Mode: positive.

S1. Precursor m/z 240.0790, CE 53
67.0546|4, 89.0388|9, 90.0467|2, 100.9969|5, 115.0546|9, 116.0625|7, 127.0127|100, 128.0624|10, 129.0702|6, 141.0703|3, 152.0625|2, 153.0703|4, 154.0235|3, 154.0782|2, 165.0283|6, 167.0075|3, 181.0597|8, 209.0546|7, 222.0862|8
Composition C12H15ClNO2+; not identified further. A better scan would help confirm this. Some main peaks are unassigned, so the spectrum may be mixed. The spectrum may be mixed. Eluted at 3.4 min.

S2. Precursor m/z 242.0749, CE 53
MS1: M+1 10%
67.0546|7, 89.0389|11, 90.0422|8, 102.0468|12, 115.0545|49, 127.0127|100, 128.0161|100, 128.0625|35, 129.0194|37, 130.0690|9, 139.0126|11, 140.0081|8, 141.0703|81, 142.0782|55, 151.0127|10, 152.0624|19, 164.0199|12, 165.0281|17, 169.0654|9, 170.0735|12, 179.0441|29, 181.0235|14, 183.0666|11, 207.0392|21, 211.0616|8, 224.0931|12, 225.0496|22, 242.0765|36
Ion formula probably C12H15ClNO2+. The selected precursor is its M+2 isotope peak. Eluted at 3.4 min.

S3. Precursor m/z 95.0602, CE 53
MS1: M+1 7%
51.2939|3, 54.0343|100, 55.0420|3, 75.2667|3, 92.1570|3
Composition C5H7N2+; not identified further. Confidence 1.00. Eluted at 3.4 min.

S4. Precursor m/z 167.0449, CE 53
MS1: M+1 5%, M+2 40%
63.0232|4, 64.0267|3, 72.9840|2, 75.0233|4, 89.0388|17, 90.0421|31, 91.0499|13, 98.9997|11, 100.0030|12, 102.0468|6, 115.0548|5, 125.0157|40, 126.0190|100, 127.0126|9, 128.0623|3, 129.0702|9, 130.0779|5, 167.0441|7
Composition C9H9ClN+; not identified further. The selected precursor is its M+1 isotope peak. Eluted at 3.4 min.

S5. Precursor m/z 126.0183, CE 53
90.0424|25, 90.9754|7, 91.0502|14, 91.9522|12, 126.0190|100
Ion formula probably C7H6Cl+. The selected precursor is its M+1 isotope peak. Eluted at 3.4 min.

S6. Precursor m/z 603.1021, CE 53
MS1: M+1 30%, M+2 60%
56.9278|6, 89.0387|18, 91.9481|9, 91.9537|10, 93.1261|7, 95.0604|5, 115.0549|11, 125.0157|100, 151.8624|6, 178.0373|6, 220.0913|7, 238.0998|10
No annotation. Eluted at 3.4 min.

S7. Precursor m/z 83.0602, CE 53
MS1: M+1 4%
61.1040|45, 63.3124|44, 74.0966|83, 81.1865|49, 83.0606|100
Composition C4H7N2+; not identified further. A better scan would help confirm this. Some main peaks are unassigned, so the spectrum may be mixed. Eluted at 3.4 min.

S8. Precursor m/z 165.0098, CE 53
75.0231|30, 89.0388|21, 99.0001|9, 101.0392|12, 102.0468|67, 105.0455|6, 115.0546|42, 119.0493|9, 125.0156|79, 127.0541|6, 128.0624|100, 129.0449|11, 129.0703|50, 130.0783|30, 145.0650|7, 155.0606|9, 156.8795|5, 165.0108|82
Composition C9H6ClO+; not identified further. May be an in-source fragment. The spectrum may be mixed. Eluted at 3.4 min.

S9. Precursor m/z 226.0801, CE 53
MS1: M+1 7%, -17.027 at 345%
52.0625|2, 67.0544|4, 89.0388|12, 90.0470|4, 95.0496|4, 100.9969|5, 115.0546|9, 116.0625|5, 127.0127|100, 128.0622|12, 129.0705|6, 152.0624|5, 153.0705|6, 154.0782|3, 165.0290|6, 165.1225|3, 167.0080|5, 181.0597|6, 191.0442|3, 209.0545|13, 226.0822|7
Composition C12H15ClNO+; not identified further. The selected precursor is its M+2 isotope peak. Eluted at 3.4 min.

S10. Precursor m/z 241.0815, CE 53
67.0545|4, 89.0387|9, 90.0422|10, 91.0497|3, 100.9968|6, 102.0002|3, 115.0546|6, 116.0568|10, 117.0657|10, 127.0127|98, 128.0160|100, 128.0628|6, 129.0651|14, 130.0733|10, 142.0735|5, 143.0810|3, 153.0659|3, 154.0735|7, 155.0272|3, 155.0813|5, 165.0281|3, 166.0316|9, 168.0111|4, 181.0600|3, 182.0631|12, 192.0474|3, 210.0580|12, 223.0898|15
Composition C12H15ClNO2+; not identified further. The selected precursor is its M+1 isotope peak. The spectrum may be mixed. Eluted at 3.4 min.

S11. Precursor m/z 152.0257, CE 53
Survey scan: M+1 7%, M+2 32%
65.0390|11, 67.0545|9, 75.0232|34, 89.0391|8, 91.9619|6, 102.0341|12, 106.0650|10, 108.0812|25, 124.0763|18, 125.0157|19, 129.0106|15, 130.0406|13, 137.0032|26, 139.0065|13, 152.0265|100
Losses from the precursor: HCN to 125.0157. Eluted at 3.4 min.

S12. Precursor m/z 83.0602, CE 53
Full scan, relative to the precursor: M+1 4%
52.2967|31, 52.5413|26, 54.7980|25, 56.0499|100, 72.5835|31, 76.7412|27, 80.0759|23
Composition C4H7N2+; not identified further. A better scan would help confirm this. Some main peaks are unassigned, so the spectrum may be mixed. Eluted at 3.5 min.

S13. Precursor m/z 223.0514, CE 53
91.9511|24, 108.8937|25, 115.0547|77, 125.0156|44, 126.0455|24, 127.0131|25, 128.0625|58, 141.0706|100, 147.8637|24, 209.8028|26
C12H12ClO2+; most likely C12H11ClO2 as [M+H]+. No structure assigned. A better scan would help confirm this. Confidence 0.78. The spectrum may be mixed. Eluted at 3.5 min.

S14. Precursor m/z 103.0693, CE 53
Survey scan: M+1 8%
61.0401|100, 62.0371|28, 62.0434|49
Composition C3H8N3O+; not identified further. The selected precursor is its M+1 isotope peak. Confidence 0.98. Eluted at 3.5 min.

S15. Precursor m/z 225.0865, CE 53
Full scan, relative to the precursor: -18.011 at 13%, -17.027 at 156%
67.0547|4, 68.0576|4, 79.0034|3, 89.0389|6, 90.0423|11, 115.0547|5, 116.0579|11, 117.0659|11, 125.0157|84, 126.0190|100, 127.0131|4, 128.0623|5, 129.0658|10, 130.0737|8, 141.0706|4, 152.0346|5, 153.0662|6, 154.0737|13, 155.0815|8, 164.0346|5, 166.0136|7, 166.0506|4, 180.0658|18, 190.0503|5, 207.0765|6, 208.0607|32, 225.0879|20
Composition C12H15ClNO+; not identified further. The selected precursor is its M+1 isotope peak. Eluted at 3.5 min.

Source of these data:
Organism: Rattus norvegicus
Acquired on: Thermo Q Exactive Orbitrap
Time: 3 weeks treatment
Treatment: vehicle (saline)
Material: serum
Health: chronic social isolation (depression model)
This injection: group: Chronic social isolation; chromatography: HILIC; SeQuant ZIC-HILIC (150 x 2.1mm,5um)
Title: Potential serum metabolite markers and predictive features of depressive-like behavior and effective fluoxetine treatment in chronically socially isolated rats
